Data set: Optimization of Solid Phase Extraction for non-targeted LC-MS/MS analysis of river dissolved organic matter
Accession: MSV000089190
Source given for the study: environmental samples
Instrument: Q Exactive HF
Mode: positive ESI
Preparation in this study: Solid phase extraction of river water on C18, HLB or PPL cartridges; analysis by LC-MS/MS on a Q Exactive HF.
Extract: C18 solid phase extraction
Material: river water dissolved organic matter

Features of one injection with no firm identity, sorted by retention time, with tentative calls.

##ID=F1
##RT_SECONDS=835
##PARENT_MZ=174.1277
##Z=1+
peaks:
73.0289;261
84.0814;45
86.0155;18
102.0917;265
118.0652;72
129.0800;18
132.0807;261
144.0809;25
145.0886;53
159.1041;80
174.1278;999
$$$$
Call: [M+H]+ of C12H15N, probably 2,2,4-Trimethyl-1,2-dihydroquinoline, CC1=CC(C)(C)Nc2ccccc21.

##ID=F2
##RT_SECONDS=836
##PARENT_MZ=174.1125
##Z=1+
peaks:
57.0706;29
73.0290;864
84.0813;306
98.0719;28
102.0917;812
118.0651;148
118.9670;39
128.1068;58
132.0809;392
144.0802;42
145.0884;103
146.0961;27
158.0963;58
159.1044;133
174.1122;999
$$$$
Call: Best ion formula, uncertain: C8H16NO3+. Estimated probability 0.81.
Annotated peaks: 174.1122: C8H16NO3+ (precursor); 128.1068: C7H14NO+; 102.0917: C5H12NO+; 84.0813: C5H10N+; 73.0290: C3H5O2+

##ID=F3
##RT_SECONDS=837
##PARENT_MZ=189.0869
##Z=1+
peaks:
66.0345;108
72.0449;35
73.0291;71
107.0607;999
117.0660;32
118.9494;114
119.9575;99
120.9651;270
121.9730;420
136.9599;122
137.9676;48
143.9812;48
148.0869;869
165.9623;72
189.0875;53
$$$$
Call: The ion is C7H13N2O4+. A better scan would help confirm this.

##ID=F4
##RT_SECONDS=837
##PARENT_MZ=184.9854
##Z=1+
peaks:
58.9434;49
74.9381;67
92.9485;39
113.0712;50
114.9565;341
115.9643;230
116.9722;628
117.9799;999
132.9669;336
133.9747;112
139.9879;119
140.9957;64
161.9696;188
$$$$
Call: Reads as inorganic or metal-containing ion. Estimated probability 0.80.

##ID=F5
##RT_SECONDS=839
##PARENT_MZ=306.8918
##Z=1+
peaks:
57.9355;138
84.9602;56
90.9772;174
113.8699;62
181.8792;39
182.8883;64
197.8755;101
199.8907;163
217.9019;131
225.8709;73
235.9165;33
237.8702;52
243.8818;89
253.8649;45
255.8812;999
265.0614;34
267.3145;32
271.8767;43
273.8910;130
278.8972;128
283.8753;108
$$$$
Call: Reads as inorganic or metal-containing ion. Estimated probability 0.80.

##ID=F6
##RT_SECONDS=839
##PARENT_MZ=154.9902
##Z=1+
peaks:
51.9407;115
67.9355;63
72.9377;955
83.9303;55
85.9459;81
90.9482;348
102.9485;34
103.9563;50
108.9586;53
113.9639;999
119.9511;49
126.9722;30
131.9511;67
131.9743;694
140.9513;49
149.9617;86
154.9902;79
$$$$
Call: Reads as inorganic or metal-containing ion. Estimated probability 0.80.

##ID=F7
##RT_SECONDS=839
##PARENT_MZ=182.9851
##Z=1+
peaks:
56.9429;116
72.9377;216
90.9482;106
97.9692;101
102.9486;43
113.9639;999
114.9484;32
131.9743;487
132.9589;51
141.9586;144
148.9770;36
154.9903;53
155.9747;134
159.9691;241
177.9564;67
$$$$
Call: Reads as inorganic or metal-containing ion. Estimated probability 0.80.

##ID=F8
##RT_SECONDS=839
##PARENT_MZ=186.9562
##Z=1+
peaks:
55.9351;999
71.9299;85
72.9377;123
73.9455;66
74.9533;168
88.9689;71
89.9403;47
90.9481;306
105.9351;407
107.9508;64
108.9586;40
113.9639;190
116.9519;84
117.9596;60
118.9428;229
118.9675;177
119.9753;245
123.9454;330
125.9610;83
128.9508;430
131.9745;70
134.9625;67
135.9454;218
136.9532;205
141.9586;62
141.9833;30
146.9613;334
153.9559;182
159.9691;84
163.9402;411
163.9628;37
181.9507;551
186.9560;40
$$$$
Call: Reads as inorganic or metal-containing ion. Estimated probability 0.80.

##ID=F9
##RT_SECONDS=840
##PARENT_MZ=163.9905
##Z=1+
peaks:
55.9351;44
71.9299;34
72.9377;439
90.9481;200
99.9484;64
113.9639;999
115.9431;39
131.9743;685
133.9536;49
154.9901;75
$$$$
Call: Reads as inorganic or metal-containing ion. Estimated probability 0.80.

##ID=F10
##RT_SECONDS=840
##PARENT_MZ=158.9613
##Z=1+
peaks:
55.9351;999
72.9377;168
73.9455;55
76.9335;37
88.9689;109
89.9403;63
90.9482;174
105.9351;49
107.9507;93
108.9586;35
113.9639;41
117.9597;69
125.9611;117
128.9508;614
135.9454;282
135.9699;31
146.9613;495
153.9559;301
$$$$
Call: Reads as inorganic or metal-containing ion. Estimated probability 0.80.

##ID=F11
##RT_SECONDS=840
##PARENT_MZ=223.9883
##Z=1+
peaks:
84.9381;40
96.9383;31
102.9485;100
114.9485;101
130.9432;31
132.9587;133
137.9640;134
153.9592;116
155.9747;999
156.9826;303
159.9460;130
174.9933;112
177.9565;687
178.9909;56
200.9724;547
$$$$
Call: Reads as inorganic or metal-containing ion. Estimated probability 0.80.

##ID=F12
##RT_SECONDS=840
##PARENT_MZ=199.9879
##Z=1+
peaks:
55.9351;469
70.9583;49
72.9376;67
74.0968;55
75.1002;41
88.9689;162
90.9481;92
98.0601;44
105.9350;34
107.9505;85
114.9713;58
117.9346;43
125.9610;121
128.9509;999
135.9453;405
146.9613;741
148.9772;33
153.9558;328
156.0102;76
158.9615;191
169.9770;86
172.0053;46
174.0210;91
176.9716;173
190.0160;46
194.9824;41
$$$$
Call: Reads as inorganic or metal-containing ion. Estimated probability 0.80.

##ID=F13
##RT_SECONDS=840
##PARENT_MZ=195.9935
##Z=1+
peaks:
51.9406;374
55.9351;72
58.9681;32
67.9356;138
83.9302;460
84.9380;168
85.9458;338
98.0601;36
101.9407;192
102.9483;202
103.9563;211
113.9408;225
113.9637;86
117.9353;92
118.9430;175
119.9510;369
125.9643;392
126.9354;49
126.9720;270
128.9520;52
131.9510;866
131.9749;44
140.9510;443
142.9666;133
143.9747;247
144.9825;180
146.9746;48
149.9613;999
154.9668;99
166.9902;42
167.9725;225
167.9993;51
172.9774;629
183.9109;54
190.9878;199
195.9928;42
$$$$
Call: Reads as inorganic or metal-containing ion. Estimated probability 0.80.

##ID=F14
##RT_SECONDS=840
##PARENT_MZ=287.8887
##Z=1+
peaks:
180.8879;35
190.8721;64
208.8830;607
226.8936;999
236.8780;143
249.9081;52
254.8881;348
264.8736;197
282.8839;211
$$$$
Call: Reads as inorganic or metal-containing ion. Estimated probability 0.80.

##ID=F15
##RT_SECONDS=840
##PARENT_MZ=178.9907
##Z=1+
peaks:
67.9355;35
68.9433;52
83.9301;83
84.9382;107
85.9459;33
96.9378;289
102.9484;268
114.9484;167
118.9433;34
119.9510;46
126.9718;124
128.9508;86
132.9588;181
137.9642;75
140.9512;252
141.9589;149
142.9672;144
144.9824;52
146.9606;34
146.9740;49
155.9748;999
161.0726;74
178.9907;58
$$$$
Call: Reads as inorganic or metal-containing ion. Estimated probability 0.80.

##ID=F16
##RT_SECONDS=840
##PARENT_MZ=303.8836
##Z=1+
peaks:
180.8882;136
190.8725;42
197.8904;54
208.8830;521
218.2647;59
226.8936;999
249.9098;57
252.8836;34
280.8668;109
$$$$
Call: Reads as inorganic or metal-containing ion. Estimated probability 0.80.
